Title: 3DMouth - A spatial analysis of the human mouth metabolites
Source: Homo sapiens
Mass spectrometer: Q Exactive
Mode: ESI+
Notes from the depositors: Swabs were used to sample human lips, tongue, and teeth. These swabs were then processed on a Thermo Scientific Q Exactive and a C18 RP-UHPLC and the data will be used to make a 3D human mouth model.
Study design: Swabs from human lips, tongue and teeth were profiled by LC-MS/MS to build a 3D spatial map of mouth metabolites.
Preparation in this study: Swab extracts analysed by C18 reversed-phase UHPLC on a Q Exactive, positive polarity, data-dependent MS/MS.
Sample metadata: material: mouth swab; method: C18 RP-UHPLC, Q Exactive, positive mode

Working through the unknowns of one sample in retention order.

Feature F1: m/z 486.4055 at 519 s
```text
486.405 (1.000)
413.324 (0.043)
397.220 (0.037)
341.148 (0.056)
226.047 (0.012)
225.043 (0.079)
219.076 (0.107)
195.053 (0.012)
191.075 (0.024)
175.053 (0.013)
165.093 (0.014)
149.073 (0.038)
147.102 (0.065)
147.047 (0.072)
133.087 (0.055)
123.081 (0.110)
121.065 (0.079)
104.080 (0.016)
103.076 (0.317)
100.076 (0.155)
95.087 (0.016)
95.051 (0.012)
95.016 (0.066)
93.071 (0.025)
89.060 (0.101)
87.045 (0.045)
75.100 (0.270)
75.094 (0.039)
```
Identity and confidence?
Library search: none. No formula scored well. Low-mass fragments fit 93.071 C7H9+, 89.060 C4H9O2+, 87.045 C4H7O2+. Often a marker: 89.060 (polyethylene glycol unit); isomers are possible.

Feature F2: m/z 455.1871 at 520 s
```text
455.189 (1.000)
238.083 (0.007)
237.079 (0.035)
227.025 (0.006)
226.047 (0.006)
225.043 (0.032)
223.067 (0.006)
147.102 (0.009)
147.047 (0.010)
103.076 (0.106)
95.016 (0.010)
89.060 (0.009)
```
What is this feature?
Tentatively 1,4,7,14,17,20-hexaoxacyclohexacosane-8,13,21,26-tetrone, O=C1CCCCC(=O)OCCOCCOC(=O)CCCCC(=O)OCCOCCO1 (C20H32O10, [M+Na]+). This ion alone may not settle the call.
Peak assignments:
  m/z 455.189 precursor
  m/z 237.079 C12H13O5+
  m/z 147.102 C7H15O3+
  m/z 103.076 C5H11O2+
  m/z 89.060 C4H9O2+

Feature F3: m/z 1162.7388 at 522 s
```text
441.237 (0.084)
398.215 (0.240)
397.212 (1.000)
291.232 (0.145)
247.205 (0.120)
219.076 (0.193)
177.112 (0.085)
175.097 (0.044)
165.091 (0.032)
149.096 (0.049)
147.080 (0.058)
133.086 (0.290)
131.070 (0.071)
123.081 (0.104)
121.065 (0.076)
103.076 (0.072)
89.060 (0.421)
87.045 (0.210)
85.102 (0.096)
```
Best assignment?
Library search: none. No formula scored well. Low-mass fragments fit 89.060 C4H9O2+, 87.045 C4H7O2+, 85.102 C6H13+. Often a marker: 89.060 (polyethylene glycol unit); isomers are possible.

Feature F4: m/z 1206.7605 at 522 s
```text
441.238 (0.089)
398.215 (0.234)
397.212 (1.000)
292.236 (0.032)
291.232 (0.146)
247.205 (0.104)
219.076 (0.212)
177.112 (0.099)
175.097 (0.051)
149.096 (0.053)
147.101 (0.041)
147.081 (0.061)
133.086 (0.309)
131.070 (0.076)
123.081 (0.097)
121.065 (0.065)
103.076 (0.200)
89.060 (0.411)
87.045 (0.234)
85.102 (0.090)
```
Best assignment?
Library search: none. No formula scored well. Low-mass fragments fit 89.060 C4H9O2+, 87.045 C4H7O2+, 85.102 C6H13+. Often a marker: 89.060 (polyethylene glycol unit); isomers are possible.

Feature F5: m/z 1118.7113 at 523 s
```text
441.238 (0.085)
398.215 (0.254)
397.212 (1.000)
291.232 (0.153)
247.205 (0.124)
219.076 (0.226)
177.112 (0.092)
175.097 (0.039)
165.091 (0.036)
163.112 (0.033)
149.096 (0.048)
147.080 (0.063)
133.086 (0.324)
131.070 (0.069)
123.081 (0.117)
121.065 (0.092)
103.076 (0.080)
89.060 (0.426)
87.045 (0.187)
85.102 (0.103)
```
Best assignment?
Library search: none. No formula scored well. Low-mass fragments fit 89.060 C4H9O2+, 87.045 C4H7O2+, 85.102 C6H13+. Often a marker: 89.060 (polyethylene glycol unit); isomers are possible.

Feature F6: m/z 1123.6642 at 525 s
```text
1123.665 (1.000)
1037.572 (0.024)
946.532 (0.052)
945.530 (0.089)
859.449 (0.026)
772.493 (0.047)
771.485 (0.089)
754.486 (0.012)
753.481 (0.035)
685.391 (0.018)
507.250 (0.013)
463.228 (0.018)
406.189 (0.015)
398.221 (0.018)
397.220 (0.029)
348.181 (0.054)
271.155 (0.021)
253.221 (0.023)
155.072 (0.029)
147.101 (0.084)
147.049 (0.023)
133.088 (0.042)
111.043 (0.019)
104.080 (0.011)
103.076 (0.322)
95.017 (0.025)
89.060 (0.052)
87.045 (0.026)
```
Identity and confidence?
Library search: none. No formula scored well. Low-mass fragments fit 89.060 C4H9O2+, 87.045 C4H7O2+. Often a marker: 89.060 (polyethylene glycol unit); isomers are possible.

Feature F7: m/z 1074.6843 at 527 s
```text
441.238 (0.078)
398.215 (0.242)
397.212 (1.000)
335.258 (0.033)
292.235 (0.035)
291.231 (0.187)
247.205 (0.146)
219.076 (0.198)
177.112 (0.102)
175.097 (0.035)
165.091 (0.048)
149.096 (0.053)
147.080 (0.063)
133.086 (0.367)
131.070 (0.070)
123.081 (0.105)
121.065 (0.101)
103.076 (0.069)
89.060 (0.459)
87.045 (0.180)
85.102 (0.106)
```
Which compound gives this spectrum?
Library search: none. No formula scored well. Low-mass fragments fit 89.060 C4H9O2+, 87.045 C4H7O2+, 85.102 C6H13+. Often a marker: 89.060 (polyethylene glycol unit); isomers are possible.

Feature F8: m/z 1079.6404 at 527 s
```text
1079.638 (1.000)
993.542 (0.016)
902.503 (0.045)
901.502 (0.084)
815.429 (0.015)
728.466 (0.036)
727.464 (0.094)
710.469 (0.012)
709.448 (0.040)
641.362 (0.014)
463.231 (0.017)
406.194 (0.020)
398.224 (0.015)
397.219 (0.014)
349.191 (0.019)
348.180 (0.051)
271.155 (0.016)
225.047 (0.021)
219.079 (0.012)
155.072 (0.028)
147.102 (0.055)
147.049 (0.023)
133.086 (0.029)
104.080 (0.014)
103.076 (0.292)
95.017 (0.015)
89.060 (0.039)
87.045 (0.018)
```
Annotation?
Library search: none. No formula scored well. Low-mass fragments fit 89.060 C4H9O2+, 87.045 C4H7O2+.
